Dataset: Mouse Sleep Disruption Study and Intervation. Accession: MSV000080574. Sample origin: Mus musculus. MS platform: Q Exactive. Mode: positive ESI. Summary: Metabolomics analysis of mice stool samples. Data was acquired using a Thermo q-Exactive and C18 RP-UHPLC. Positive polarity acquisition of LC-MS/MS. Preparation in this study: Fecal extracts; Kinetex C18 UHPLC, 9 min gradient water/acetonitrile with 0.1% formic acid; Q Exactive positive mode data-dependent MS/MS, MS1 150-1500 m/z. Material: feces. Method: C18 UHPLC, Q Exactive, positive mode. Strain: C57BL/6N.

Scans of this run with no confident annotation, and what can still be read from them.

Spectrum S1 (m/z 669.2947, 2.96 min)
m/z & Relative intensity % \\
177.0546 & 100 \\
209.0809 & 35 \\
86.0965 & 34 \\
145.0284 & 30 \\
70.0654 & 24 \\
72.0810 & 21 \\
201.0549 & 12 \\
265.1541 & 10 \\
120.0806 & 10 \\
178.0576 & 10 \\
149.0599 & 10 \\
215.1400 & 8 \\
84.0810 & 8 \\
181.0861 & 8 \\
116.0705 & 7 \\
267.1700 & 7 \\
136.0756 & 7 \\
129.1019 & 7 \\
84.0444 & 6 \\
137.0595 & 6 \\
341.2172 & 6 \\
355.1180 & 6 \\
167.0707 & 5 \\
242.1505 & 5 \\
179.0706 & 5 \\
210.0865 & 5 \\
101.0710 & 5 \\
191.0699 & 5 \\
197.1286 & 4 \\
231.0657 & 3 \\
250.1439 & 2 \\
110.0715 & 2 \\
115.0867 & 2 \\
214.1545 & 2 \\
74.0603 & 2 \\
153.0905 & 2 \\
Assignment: Small ions: 120.0806 C8H10N+, 116.0705 C5H10NO2+, 86.0965 C5H12N+, 84.0810 C5H10N+, 84.0444 C4H6NO+, 72.0810 C4H10N+, 70.0654 C4H8N+. Possible markers: 86.0965 (leucine or isoleucine immonium), 70.0654 (proline immonium).

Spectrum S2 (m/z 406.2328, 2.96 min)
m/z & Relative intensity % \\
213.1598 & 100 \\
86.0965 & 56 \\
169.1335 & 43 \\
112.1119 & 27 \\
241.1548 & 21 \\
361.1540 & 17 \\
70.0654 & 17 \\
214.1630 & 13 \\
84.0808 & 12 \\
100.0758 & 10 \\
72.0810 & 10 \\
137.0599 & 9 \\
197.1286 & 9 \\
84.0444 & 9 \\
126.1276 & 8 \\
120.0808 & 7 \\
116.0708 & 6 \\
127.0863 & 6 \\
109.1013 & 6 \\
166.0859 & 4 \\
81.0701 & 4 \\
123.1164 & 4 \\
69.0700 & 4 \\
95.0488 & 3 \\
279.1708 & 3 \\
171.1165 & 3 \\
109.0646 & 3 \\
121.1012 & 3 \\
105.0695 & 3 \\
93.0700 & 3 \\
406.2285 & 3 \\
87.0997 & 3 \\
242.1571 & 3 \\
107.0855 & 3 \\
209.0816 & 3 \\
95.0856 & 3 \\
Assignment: C21H32N3O5+; most likely C21H31N3O5 as [M+H]+. No structure assigned.
Annotated peaks: 241.1548 C12H21N2O3+ (C9H11NO2 lost); 213.1598 C11H21N2O2+ (C10H11NO3 lost); 197.1286 C10H17N2O2+; 169.1335 C9H17N2O+; 166.0859 C9H12NO2+; 137.0599 C8H9O2+; 127.0863 C6H11N2O+; 126.1276 C8H16N+; 120.0808 C8H10N+; 116.0708 C5H10NO2+; 112.1119 C7H14N+; 109.1013 C8H13+; 100.0758 C5H10NO+; 86.0965 C5H12N+; 84.0808 C5H10N+; 84.0444 C4H6NO+; 72.0810 C4H10N+; 70.0654 C4H8N+

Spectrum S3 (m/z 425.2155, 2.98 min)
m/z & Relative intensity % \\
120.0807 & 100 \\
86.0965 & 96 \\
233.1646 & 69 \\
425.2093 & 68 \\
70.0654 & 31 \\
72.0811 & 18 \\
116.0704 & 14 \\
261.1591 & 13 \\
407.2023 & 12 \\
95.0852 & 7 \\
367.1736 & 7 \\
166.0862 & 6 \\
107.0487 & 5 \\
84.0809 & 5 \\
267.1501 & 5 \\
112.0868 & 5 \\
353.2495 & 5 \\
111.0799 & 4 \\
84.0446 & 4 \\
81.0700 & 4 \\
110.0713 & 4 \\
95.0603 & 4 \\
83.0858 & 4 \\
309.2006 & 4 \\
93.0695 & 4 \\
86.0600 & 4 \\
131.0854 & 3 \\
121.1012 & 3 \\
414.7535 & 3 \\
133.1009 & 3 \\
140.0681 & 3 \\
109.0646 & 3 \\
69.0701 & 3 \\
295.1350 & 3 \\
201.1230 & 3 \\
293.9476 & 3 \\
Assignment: Small ions: 120.0807 C8H10N+, 116.0704 C5H10NO2+, 95.0852 C7H11+, 86.0965 C5H12N+, 84.0809 C5H10N+, 72.0811 C4H10N+, 70.0654 C4H8N+. Possible markers: 120.0807 (phenylalanine immonium), 86.0965 (leucine or isoleucine immonium), 70.0654 (proline immonium).
